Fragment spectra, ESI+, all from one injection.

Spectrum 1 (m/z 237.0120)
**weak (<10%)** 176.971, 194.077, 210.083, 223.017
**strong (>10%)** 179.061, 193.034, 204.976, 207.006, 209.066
Reads as inorganic or metal-containing ion. This scan alone may not settle the call. Eluted at 748 s.

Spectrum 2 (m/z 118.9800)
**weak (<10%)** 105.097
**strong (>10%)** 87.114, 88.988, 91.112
Reads as inorganic or metal-containing ion. This scan alone may not settle the call. Eluted at 763 s.

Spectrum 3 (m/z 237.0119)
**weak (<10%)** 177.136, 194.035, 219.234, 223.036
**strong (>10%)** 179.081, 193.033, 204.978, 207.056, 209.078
Reads as inorganic or metal-containing ion. This scan alone may not settle the call. Eluted at 754 s.

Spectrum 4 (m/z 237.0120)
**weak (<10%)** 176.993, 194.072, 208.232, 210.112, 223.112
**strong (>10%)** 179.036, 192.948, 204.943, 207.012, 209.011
Reads as inorganic or metal-containing ion. This scan alone may not settle the call. Eluted at 756 s.

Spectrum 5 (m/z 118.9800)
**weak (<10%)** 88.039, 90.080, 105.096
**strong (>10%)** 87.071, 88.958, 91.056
Reads as inorganic or metal-containing ion. This scan alone may not settle the call. Eluted at 762 s.

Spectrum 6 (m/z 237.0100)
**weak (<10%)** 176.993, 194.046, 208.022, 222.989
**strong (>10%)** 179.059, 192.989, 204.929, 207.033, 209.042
Reads as inorganic or metal-containing ion. This scan alone may not settle the call. Eluted at 753 s.

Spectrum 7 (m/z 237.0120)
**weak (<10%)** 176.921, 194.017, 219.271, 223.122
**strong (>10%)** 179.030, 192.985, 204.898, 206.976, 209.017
Reads as inorganic or metal-containing ion. This scan alone may not settle the call. Eluted at 760 s.

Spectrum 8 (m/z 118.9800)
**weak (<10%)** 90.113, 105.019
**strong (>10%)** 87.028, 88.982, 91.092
Reads as inorganic or metal-containing ion. This scan alone may not settle the call. Eluted at 752 s.

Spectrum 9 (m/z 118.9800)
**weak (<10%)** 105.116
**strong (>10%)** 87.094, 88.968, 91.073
Reads as inorganic or metal-containing ion. This scan alone may not settle the call. Eluted at 758 s.

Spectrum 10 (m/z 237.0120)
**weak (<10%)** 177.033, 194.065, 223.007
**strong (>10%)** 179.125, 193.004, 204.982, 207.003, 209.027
Reads as inorganic or metal-containing ion. This scan alone may not settle the call. Eluted at 750 s.

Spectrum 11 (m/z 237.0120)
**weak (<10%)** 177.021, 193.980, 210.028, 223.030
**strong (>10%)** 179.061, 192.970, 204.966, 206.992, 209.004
Reads as inorganic or metal-containing ion. This scan alone may not settle the call. Eluted at 758 s.

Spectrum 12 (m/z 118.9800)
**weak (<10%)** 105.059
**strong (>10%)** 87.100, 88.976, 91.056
Reads as inorganic or metal-containing ion. This scan alone may not settle the call. Eluted at 755 s.

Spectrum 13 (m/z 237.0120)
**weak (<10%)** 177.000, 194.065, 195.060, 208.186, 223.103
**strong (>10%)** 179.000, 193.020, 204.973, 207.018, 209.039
Reads as inorganic or metal-containing ion. This scan alone may not settle the call. Eluted at 751 s.

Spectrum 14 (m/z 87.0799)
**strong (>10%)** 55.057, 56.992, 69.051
Ion formula probably C5H11O+. Some main peaks are unassigned, so the spectrum may be mixed. Eluted at 734 s.

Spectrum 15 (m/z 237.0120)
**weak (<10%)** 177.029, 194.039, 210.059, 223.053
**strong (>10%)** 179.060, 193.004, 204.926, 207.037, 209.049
Reads as calcium adduct ion (CaC9H11NO2S+). Eluted at 749 s.

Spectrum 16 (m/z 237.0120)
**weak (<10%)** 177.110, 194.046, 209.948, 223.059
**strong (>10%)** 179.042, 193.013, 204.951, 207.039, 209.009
Reads as inorganic or metal-containing ion. This scan alone may not settle the call. Eluted at 755 s.

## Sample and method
Species: Homo sapiens
Acquired on: LTQ Orbitrap Velos (Thermo Scientific)
This injection: material: maternal plasma
Project: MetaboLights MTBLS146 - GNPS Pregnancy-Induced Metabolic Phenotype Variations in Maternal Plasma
